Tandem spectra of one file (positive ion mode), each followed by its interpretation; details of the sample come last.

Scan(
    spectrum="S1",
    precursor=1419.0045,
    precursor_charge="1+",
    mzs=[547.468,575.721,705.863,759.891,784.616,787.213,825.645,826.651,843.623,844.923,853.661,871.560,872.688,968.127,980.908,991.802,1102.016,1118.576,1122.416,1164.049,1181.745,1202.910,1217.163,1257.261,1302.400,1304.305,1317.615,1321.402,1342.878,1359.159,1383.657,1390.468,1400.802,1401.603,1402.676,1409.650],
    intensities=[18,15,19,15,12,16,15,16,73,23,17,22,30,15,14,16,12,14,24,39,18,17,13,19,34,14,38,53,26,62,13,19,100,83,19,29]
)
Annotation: Tentative composition C77H146NO17P2+. Much of the strong signal is not assigned to this ion. RT 82.0 min.

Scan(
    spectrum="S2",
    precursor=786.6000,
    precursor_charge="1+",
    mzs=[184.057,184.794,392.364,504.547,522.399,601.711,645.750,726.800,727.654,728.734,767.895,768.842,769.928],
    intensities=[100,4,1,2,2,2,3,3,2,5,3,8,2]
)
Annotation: Tentative composition C44H85NO8P+. This scan alone may not settle the call. RT 82.4 min.

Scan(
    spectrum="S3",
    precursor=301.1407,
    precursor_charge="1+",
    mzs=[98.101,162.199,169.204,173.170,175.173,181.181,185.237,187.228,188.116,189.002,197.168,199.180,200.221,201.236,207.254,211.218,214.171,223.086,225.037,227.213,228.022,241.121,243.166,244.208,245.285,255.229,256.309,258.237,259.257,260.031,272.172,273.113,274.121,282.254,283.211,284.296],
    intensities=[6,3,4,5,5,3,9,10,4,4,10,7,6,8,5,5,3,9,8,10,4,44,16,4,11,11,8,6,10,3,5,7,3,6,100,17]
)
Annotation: Tentative composition C16H22NaO4+. RT 81.8 min.

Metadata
Source: Homo sapiens
Instrument: LTQ Orbitrap Velos
Method: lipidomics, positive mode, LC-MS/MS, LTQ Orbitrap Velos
Time: 12 h
Extract: MPLEx chloroform/methanol, lipid phase
Treatment: icMERS-CoV infection
Material: primary human airway epithelial cells
Project: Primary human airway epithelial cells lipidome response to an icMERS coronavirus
